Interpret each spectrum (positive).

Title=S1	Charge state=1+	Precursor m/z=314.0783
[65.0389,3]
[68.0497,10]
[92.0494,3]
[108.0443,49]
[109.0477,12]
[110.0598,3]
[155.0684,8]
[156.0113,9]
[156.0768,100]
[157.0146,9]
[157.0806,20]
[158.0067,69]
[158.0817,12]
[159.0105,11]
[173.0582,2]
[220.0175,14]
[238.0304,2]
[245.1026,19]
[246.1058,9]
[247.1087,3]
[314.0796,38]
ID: By mass alone: 156.0768 C6H10N3O2+, 108.0443 C6H6NO+, 68.0497 C4H6N+. No formula scored well. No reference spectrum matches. RT 219 s.

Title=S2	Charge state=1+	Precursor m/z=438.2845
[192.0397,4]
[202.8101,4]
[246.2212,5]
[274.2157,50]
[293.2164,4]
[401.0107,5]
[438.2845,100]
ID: Tentative composition C24H40NO6+. This scan alone may not settle the call. (p = 0.82). RT 221 s.

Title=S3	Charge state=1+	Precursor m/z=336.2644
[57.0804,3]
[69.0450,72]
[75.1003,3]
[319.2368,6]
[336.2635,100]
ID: Fragments: 319.2368 C19H31N2O2+, 69.0450 C3H5N2+. C19H34N3O2+; most likely C19H33N3O2 as [M+H]+. No structure assigned. (p = 0.90). RT 224 s.
Ranked candidates for C19H33N3O2 [M+H]+: CCNC(=NCC(O)Cc1ccccc1)NCCOCCC(C)C, p=0.11 | not listed, p=0.89

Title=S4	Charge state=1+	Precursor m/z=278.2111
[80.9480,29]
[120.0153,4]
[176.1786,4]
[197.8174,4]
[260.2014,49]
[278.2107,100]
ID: Precursor loses H2O to 260.2014. C17H28NO2+; most likely C17H27NO2 as [M+H]+. No structure assigned. (p = 0.75). RT 227 s.
Ranked candidates for C17H27NO2 [M+H]+: CC1CC(O)C23CC4CN(C)CCC4C2C(=O)CC3C1, p=0.07 | CC1CC2CC(=O)C3CCCN4CCCCC23C4(O)C1, p=0.03 | not listed, p=0.90

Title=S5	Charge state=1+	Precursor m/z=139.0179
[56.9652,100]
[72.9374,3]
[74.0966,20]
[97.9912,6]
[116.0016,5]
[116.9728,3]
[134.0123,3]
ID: Reads as inorganic or metal-containing ion. (p = 0.80). RT 229 s.

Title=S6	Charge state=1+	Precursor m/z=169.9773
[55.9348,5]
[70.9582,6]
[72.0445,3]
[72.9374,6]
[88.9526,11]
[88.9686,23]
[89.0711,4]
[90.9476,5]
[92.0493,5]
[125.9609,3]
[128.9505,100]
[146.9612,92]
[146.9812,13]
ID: Reads as inorganic or metal-containing ion. (p = 0.80). RT 229 s.

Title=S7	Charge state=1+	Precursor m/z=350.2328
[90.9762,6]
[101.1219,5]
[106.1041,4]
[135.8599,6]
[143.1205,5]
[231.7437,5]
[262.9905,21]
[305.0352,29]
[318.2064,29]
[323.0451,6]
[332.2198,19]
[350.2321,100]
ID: Precursor loses CH4O to 318.2064. The ion is C20H32NO4+. This scan alone may not settle the call. RT 230 s.

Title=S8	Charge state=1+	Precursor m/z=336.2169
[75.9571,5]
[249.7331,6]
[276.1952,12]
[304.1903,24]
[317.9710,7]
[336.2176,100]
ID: Precursor loses CH4O to 304.1903, C2H4O2 to 276.1952. C19H30NO4+; most likely C19H29NO4 as [M+H]+. No structure assigned. (p = 0.80). RT 231 s.
Ranked candidates for C19H29NO4 [M+H]+: COC(C)(C)C(=O)N1CCCC(O)(COc2ccc(C)c(C)c2)C1, p=0.22 | methyl 12-(4-hydroxyanilino)-12-oxododecanoate, COC(=O)CCCCCCCCCCC(=O)Nc1ccc(O)cc1, p=0.05 | CCCC(=O)C1=C(N2CCCCC2)CC(C)(C)C(C(=O)OC)C1=O, p=0.05 | C=C(CCOC(C)=O)C(=O)NCC1(OC)C2CC3CC(C2)CC1C3, p=0.04 | not listed, p=0.64

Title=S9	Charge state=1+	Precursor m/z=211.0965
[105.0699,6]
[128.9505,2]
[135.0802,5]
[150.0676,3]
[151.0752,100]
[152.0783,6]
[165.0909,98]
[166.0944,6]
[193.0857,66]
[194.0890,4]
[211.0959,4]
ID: Precursor loses H2O to 193.0857, CH2O2 to 165.0909, C2H4O2 to 151.0752. Tentatively 3-(3,5-dimethoxyphenyl)propanoic acid, COc1cc(CCC(=O)O)cc(OC)c1 or a related isomer (C11H14O4, [M+H]+). (p = 0.51). RT 233 s.
Ranked candidates for C11H14O4 [M+H]+: 3-(3,5-dimethoxyphenyl)propanoic acid, COc1cc(CCC(=O)O)cc(OC)c1, p=0.38 | not listed, p=0.62

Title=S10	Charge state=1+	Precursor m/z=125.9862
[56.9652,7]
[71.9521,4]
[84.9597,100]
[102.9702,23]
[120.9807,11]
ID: Reads as calcium adduct ion (CaC3H4NO2+). (p = 0.65). RT 234 s.

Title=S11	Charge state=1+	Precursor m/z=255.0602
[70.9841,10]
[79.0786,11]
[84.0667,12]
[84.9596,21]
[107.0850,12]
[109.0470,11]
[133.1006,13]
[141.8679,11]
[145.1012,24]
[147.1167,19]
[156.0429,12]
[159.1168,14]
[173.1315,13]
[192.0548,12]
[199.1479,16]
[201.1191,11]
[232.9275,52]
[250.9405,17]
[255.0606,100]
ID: No formula scored well. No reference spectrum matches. RT 235 s.

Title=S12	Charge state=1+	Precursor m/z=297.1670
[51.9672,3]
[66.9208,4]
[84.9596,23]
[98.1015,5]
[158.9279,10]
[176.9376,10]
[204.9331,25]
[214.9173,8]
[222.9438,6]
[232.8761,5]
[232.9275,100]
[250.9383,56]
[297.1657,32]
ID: Reads as inorganic or metal-containing ion. (p = 0.80). RT 237 s.

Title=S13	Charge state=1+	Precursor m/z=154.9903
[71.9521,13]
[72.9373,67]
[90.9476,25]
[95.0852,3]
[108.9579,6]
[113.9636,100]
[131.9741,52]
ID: Reads as inorganic or metal-containing ion. (p = 0.80). RT 237 s.

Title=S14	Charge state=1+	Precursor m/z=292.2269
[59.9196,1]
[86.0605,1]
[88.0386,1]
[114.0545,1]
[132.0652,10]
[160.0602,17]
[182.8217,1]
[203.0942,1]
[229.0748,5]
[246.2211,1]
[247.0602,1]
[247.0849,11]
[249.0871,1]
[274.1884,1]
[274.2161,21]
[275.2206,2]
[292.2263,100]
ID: Precursor loses H2O to 274.2161. Tentative composition C18H30NO2+. RT 238 s.

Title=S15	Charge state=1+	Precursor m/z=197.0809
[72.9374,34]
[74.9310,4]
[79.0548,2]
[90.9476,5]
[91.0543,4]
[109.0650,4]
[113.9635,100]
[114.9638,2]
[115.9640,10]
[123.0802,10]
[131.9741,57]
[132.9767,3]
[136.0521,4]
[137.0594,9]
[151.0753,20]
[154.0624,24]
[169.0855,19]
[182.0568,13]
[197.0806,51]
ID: Precursor loses CO to 169.0855, CH2O2 to 151.0753. C10H13O4+; most likely C10H12O4 as [M+H]+. No structure assigned. Some main peaks are unassigned, so the spectrum may be mixed. RT 241 s.

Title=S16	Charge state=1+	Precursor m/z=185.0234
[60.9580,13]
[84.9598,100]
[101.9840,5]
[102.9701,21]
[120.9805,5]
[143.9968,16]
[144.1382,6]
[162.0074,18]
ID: Reads as calcium adduct ion (CaC5H9N2O3+). (p = 0.93). RT 242 s.

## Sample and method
Organism: Homo sapiens
MS platform: Q Exactive
Study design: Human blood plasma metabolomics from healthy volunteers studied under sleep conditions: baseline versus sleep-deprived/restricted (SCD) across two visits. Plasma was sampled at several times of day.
Sample: material: blood plasma; clinical group: sleep deprivation; method: C18 positive mode Q Exactive; sampling clock time: 5:20; time: Visit2; extract: methanol-water (4:1)
Study: ONR Primary - Human-Plasma
